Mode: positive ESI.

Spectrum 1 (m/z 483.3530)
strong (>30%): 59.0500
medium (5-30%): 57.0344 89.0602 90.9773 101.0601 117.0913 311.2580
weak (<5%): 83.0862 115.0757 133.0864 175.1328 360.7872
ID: [M+H]+ of C24H50O9; probably PPG (8), CC(O)COC(C)COC(C)COC(C)COC(C)COC(C)COC(C)COC(C)CO or a near isomer. Class: Organooxygen compounds. Estimated probability 0.80. tR 2718 s.
Candidates for C24H50O9 [M+H]+, with the chance of each: PPG (8), CC(O)COC(C)COC(C)COC(C)COC(C)COC(C)COC(C)COC(C)CO: 0.23; CC(O)COC(C)COC(C)COC(C)COCC(C)OCC(C)OCC(C)OCC(C)O: 0.13; something else: 0.64
Fragment ions: 133.0864: C6H13O3+; 117.0913: C6H13O2+; 101.0601: C5H9O2+; 89.0602: C4H9O2+; 59.0500: C3H7O+; 57.0344: C3H5O+

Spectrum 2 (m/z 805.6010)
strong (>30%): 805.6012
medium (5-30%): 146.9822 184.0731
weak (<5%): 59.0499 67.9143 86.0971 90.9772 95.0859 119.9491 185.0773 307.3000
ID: Low-mass fragments fit 95.0859 C7H11+, 86.0971 C5H12N+, 59.0499 C3H7O+. tR 2592 s.

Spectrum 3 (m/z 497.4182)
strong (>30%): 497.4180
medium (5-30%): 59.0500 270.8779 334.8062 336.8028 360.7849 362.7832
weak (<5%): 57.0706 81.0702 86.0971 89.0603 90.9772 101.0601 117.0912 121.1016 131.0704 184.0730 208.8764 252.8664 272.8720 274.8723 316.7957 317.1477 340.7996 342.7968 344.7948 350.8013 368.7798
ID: Ion formula probably C28H58NaO5+. This ion alone may not settle the call. tR 2651 s.

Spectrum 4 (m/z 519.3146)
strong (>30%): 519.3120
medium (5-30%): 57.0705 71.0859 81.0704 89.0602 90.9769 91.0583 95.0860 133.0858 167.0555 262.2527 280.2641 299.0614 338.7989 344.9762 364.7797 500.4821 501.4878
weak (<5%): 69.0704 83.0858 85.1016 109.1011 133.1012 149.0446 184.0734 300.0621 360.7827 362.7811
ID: Low-mass fragments fit 133.1012 C10H13+, 109.1011 C8H13+, 95.0860 C7H11+, 89.0602 C4H9O2+, 85.1016 C6H13+, 83.0858 C6H11+, 81.0704 C6H9+, 71.0859 C5H11+, 69.0704 C5H9+, 57.0705 C4H9+. Commonly read as 89.0602 (polyethylene glycol unit), though other structures fit. tR 2623 s.

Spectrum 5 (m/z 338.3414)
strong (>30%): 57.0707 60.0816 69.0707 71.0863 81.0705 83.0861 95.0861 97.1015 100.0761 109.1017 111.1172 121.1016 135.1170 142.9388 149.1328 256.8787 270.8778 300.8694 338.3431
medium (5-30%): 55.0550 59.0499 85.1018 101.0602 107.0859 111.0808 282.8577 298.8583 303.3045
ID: Ion formula C22H44NO+; adduct and structure open. Possibly formed in the source. Estimated probability 0.99. tR 2716 s.
Fragment ions: 338.3431: C22H44NO+ precursor; 303.3045: C22H39+ (H2O + NH3 lost); 149.1328: C11H17+ (C11H27NO lost); 135.1170: C10H15+; 121.1016: C9H13+; 111.1172: C8H15+; 111.0808: C7H11O+; 109.1017: C8H13+; 107.0859: C8H11+; 100.0761: C5H10NO+; 97.1015: C7H13+; 95.0861: C7H11+; 85.1018: C6H13+; 83.0861: C6H11+; 81.0705: C6H9+; 71.0863: C5H11+; 69.0707: C5H9+; 60.0816: C3H10N+; 59.0499: C3H7O+; 57.0707: C4H9+; 55.0550: C4H7+

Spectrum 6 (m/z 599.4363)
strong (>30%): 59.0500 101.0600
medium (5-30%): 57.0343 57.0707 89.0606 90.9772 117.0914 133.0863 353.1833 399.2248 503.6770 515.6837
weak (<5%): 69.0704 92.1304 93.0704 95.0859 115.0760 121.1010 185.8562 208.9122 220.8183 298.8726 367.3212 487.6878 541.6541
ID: Tentatively CC(O)COC(C)COC(C)COC(C)COC(C)COCC(C)OCC(C)OCC(C)OCC(C)OCC(C)O or a related isomer (C30H62O11, [M+H]+). Class: Organooxygen compounds. Estimated probability 0.52. tR 2683 s.
Candidates for C30H62O11 [M+H]+, with the chance of each: PPG (10), CC(O)COC(C)COC(C)COC(C)COC(C)COC(C)COC(C)COC(C)COC(C)COC(C)CO: 0.30; CC(O)COC(C)COC(C)COC(C)COC(C)COCC(C)OCC(C)OCC(C)OCC(C)OCC(C)O: 0.13; something else: 0.57
Fragment ions: 399.2248: C17H35O10+; 133.0863: C6H13O3+; 117.0914: C6H13O2+; 115.0760: C6H11O2+; 101.0600: C5H9O2+; 93.0704: C7H9+; 89.0606: C4H9O2+; 59.0500: C3H7O+; 57.0707: C4H9+; 57.0343: C3H5O+

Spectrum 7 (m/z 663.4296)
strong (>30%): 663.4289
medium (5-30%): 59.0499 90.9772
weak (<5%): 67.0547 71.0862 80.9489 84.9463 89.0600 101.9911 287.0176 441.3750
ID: Low-mass fragments fit 89.0600 C4H9O2+, 71.0862 C5H11+, 67.0547 C5H7+. Commonly read as 89.0600 (polyethylene glycol unit), though other structures fit. tR 2711 s.

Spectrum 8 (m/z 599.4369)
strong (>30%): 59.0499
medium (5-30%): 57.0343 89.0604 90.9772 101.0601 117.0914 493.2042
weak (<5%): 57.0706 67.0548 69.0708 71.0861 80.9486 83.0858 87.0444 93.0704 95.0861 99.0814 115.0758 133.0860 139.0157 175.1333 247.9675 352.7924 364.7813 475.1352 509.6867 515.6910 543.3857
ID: Tentatively CC(O)COC(C)COC(C)COC(C)COC(C)COCC(C)OCC(C)OCC(C)OCC(C)OCC(C)O or a related isomer (C30H62O11, [M+H]+). Class: Organooxygen compounds. Estimated probability 0.52. tR 2596 s.
Candidates for C30H62O11 [M+H]+, with the chance of each: PPG (10), CC(O)COC(C)COC(C)COC(C)COC(C)COC(C)COC(C)COC(C)COC(C)COC(C)CO: 0.30; CC(O)COC(C)COC(C)COC(C)COC(C)COCC(C)OCC(C)OCC(C)OCC(C)OCC(C)O: 0.13; something else: 0.57
Fragment ions: 117.0914: C6H13O2+; 101.0601: C5H9O2+; 89.0604: C4H9O2+; 59.0499: C3H7O+; 57.0706: C4H9+; 57.0343: C3H5O+

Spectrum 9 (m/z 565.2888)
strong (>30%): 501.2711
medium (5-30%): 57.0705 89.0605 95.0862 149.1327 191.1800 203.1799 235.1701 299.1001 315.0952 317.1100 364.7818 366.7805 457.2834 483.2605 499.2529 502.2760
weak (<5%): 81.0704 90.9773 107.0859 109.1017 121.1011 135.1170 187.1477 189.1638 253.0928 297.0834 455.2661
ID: Low-mass fragments fit 149.1327 C11H17+, 95.0862 C7H11+, 89.0605 C4H9O2+, 57.0705 C4H9+. tR 2703 s.

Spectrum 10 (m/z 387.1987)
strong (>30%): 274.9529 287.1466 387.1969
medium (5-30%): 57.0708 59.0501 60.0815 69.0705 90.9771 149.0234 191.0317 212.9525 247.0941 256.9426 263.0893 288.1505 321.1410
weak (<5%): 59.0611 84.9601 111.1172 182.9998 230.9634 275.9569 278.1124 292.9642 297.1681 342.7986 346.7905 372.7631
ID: Low-mass fragments fit 69.0705 C5H9+, 60.0815 C3H10N+. tR 2715 s.

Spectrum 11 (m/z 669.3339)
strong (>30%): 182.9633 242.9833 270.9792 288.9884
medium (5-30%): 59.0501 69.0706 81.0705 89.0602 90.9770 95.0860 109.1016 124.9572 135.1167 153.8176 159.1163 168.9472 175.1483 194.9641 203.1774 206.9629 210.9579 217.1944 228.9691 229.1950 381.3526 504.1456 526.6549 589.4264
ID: Low-mass fragments fit 135.1167 C10H15+, 109.1016 C8H13+, 95.0860 C7H11+, 89.0602 C4H9O2+, 81.0705 C6H9+, 69.0706 C5H9+. tR 2757 s.

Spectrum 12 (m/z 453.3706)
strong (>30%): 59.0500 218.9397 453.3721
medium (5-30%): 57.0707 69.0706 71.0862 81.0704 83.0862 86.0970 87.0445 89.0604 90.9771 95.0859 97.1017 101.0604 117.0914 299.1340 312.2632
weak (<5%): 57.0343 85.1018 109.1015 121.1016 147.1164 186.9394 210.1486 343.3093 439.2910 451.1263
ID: Low-mass fragments fit 121.1016 C9H13+, 117.0914 C6H13O2+, 109.1015 C8H13+, 101.0604 C5H9O2+, 97.1017 C7H13+, 95.0859 C7H11+, 89.0604 C4H9O2+, 87.0445 C4H7O2+, 86.0970 C5H12N+, 85.1018 C6H13+, 83.0862 C6H11+, 81.0704 C6H9+, 71.0862 C5H11+, 69.0706 C5H9+. Commonly read as 89.0604 (polyethylene glycol unit), though other structures fit. tR 2687 s.

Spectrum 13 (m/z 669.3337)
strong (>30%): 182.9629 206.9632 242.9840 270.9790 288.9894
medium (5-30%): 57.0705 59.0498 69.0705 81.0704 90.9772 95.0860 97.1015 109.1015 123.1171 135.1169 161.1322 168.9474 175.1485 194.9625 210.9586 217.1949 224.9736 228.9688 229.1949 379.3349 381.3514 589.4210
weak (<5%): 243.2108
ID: Low-mass fragments fit 135.1169 C10H15+, 123.1171 C9H15+, 109.1015 C8H13+, 97.1015 C7H13+, 95.0860 C7H11+, 81.0704 C6H9+, 69.0705 C5H9+, 59.0498 C3H7O+, 57.0705 C4H9+. tR 2692 s.

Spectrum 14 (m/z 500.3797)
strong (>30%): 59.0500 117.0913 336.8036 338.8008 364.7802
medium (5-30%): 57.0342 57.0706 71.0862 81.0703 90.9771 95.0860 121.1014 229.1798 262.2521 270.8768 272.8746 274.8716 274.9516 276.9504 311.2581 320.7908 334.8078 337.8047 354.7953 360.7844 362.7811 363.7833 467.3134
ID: Ion formula C24H54NO9+; adduct and structure open. Some main peaks are unassigned, so the spectrum may be mixed. tR 2776 s.

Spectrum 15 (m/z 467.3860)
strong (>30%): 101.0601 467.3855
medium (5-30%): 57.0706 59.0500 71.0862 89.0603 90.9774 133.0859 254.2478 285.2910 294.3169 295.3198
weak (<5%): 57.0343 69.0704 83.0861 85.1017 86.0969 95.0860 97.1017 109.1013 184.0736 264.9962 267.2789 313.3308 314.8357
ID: Low-mass fragments fit 133.0859 C6H13O3+, 101.0601 C5H9O2+, 89.0603 C4H9O2+, 85.1017 C6H13+, 71.0862 C5H11+, 69.0704 C5H9+, 57.0706 C4H9+. Commonly read as 89.0603 (polyethylene glycol unit), though other structures fit. tR 2594 s.

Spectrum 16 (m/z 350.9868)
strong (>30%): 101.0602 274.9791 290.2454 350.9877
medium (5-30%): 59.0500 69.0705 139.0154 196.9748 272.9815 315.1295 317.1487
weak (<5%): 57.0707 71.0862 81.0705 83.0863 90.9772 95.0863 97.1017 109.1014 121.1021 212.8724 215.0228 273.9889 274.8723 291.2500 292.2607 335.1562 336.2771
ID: Low-mass fragments fit 101.0602 C5H9O2+, 69.0705 C5H9+. tR 2748 s.

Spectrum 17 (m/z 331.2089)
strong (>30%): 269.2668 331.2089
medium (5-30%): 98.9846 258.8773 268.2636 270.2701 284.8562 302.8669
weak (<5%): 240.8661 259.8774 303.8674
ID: Ion formula C15H32NaO6+; adduct and structure open. This ion alone may not settle the call. Some main peaks are unassigned, so the spectrum may be mixed. tR 2670 s.

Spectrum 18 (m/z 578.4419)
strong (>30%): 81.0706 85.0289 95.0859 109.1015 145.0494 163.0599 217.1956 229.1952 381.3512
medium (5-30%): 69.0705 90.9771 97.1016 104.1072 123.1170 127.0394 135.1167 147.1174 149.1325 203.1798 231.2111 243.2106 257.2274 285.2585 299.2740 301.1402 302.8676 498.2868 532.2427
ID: Ion C34H60NO6+, likely [M+NH4]+ of C34H56O6; structure open. Class: Steroids and steroid derivatives. Estimated probability 0.97. tR 2613 s.
Fragment ions: 299.2740: C22H35+; 285.2585: C21H33+; 257.2274: C19H29+; 243.2106: C18H27+; 231.2111: C17H27+; 229.1952: C17H25+; 217.1956: C16H25+; 203.1798: C15H23+; 163.0599: C6H11O5+; 149.1325: C11H17+; 147.1174: C11H15+; 145.0494: C6H9O4+; 135.1167: C10H15+; 127.0394: C6H7O3+; 123.1170: C9H15+; 109.1015: C8H13+; 97.1016: C7H13+; 95.0859: C7H11+; 85.0289: C4H5O2+; 81.0706: C6H9+; 69.0705: C5H9+

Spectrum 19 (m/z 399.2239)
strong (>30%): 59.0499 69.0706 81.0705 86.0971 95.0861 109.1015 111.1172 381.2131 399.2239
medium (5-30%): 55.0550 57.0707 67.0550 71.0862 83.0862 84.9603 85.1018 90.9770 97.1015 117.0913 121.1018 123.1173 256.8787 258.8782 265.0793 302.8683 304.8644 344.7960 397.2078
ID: Tentative formulas, best first: C18H31N4O6+, score 0.87. Top candidate: [M+H]+ of C18H30N4O6. If C18H31N4O6+: fragment formulas: 381.2131 C18H29N4O5+, 123.1173 C9H15+, 121.1018 C9H13+, 117.0913 C6H13O2+, 111.1172 C8H15+, 109.1015 C8H13+, 97.1015 C7H13+, 95.0861 C7H11+, 86.0971 C5H12N+, 85.1018 C6H13+, 83.0862 C6H11+, 81.0705 C6H9+, 71.0862 C5H11+, 69.0706 C5H9+, 67.0550 C5H7+, 59.0499 C3H7O+, 57.0707 C4H9+, 55.0550 C4H7+. tR 2626 s.

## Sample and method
Sample origin: Bathymodiolus azoricus
MS platform: Q Exactive
Preparation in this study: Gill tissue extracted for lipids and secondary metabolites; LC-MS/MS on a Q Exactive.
Run details: material: gill tissue
Project: Bathymodiolus comp
MassIVE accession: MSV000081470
